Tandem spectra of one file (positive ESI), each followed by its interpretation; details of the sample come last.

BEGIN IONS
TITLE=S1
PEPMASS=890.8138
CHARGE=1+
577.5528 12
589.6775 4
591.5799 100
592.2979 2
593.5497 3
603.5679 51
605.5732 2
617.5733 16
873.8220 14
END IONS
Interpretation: Ion formula probably C56H108NO6+. A better scan would help confirm this. Retention 1694 s.

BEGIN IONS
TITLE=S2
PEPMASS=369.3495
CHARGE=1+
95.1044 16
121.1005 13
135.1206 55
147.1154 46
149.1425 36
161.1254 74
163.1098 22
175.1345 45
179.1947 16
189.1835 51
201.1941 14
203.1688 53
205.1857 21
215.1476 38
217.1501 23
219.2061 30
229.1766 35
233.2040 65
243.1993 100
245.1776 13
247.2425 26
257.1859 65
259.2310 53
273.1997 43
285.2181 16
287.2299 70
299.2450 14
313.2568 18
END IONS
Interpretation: Composition C27H45+; not identified further. A better scan would help confirm this. Much of the strong signal is not assigned to this ion. Retention 1700 s.

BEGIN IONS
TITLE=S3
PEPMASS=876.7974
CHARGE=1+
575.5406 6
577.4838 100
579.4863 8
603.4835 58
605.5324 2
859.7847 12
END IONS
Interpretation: Ion formula probably C55H106NO6+. Retention 1699 s.

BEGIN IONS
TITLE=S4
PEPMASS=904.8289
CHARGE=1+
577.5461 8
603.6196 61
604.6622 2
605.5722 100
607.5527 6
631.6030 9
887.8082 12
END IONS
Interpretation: Ion formula probably C57H110NO6+. (p = 0.70). Retention 1715 s.
Fragment ions: m/z 631.6030 C42H79O3+

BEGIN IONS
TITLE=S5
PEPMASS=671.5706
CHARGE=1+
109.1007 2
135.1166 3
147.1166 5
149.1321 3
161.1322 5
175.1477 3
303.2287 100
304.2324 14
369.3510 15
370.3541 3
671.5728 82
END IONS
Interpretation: Tentatively the lipid CE 18:2 (C45H76O2, [M+Na]+). (p = 0.57). Retention 1698 s.
Fragment ions: m/z 147.1166 C11H15+; m/z 161.1322 C12H17+; m/z 303.2287 C18H32NaO2+; m/z 369.3510 C27H45+; m/z 671.5728 C45H76NaO2+ precursor

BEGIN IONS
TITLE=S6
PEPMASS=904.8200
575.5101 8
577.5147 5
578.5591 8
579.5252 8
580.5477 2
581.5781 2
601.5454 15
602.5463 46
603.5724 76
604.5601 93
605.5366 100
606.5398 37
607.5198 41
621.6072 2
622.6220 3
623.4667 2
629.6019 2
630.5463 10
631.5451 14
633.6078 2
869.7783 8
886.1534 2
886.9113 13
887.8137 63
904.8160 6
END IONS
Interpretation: Composition C57H108NO6+; not identified further. The selected precursor is its M+2 isotope peak. Retention 1694 s.

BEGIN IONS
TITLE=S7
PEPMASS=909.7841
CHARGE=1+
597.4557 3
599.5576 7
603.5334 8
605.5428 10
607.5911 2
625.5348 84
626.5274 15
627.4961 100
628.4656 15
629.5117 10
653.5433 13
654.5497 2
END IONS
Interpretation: C57H106NaO6+; most likely C57H106O6 as [M+Na]+. No structure assigned. A better scan would help confirm this. (p = 0.89). Retention 1720 s.
Fragment ions: m/z 599.5576 C37H75O5+; m/z 603.5334 C39H71O4+; m/z 625.5348 C36H74NaO6+; m/z 627.4961 C38H68NaO5+; m/z 628.4656 C37H65NaO6+•

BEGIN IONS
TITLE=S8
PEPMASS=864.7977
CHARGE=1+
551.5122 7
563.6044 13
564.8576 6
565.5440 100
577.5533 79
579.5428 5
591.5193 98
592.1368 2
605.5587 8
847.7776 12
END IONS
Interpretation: Ion formula probably C54H106NO6+. Likely class: Glycerolipids. (p = 0.88). Retention 1696 s.
Fragment ions: m/z 577.5533 C38H73O3+; m/z 591.5193 C37H69NO4+•

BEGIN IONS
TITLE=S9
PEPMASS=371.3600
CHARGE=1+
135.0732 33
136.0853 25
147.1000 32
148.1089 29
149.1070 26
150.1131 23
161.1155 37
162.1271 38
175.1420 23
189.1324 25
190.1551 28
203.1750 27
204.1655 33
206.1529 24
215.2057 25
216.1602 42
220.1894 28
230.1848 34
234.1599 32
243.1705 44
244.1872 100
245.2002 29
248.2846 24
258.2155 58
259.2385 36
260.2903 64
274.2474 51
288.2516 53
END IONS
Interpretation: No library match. No formula scored well. Low-mass fragments fit 162.1271 C11H16N+, 149.1070 C9H13N2+. Retention 1709 s.

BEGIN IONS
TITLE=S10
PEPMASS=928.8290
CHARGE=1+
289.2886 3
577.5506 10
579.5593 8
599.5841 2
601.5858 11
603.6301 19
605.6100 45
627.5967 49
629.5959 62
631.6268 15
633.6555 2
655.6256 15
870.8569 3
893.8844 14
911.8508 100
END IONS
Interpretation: Ion formula probably C59H110NO6+. Retention 1697 s.

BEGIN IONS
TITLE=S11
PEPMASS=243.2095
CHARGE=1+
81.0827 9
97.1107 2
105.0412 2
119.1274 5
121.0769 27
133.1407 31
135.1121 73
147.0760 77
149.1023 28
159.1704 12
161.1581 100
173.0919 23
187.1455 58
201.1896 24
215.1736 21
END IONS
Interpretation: Composition C18H27+; not identified further. A better scan would help confirm this. Much of the strong signal is not assigned to this ion. Retention 1703 s.

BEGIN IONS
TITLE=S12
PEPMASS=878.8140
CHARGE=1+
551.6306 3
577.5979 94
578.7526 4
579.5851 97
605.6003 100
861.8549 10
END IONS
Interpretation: Ion formula probably C55H108NO6+. A better scan would help confirm this. Retention 1717 s.

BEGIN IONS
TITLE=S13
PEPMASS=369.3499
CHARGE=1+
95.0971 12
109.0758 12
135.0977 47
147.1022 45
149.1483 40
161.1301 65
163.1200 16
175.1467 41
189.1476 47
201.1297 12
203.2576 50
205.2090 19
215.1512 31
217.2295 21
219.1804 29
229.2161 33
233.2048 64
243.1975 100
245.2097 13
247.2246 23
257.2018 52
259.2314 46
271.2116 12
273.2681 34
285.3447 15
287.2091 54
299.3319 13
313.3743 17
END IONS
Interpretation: Composition C27H45+; not identified further. A better scan would help confirm this. Much of the strong signal is not assigned to this ion. Retention 1717 s.

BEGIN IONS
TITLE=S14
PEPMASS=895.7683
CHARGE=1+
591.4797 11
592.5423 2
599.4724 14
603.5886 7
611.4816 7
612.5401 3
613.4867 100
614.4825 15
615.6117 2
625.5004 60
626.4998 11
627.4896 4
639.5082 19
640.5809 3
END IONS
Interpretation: Composition C56H104NaO6+; not identified further. A better scan would help confirm this. Retention 1699 s.

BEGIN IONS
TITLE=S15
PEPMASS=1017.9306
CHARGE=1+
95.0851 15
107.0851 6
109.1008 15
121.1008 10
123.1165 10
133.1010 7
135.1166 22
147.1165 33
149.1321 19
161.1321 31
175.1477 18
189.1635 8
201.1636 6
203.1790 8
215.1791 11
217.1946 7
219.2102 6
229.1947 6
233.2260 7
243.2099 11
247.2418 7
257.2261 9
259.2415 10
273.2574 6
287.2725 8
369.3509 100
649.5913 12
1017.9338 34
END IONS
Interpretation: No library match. No formula scored well. Low-mass fragments fit 161.1321 C12H17+, 149.1321 C11H17+, 147.1165 C11H15+, 135.1166 C10H15+, 133.1010 C10H13+, 123.1165 C9H15+, 121.1008 C9H13+, 109.1008 C8H13+, 107.0851 C8H11+, 95.0851 C7H11+. Retention 1703 s.

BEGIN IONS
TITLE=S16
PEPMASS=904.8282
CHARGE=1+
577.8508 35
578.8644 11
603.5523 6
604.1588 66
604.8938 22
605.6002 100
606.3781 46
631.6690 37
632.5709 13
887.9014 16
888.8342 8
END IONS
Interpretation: Ion formula probably C57H110NO6+. Much of the strong signal is not assigned to this ion. Retention 1708 s.

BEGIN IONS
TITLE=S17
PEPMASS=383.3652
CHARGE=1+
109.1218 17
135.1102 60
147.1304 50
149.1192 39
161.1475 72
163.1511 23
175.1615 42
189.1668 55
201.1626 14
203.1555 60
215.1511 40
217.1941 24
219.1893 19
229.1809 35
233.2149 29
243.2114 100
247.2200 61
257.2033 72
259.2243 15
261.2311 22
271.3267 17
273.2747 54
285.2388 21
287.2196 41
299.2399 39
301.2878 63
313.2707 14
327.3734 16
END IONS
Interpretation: Composition C28H47+; not identified further. A better scan would help confirm this. Much of the strong signal is not assigned to this ion. Retention 1714 s.

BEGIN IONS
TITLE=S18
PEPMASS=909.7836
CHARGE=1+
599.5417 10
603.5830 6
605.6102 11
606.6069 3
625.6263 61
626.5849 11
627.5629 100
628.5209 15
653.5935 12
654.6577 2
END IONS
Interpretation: Ion formula probably C57H106NaO6+. Another ion of the same compound would help confirm this. Retention 1711 s.

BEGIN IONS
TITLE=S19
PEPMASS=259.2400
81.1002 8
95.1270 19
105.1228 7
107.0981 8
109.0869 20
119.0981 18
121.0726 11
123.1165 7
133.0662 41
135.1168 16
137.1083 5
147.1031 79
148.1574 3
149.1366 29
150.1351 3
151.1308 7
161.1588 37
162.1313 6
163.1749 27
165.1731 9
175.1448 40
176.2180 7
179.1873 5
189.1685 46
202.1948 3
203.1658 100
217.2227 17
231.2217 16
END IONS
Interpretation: Composition C19H31+; not identified further. A better scan would help confirm this. Much of the strong signal is not assigned to this ion. Retention 1705 s.

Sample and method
Source: Homo sapiens
Acquired on: LTQ Velos ETD
Study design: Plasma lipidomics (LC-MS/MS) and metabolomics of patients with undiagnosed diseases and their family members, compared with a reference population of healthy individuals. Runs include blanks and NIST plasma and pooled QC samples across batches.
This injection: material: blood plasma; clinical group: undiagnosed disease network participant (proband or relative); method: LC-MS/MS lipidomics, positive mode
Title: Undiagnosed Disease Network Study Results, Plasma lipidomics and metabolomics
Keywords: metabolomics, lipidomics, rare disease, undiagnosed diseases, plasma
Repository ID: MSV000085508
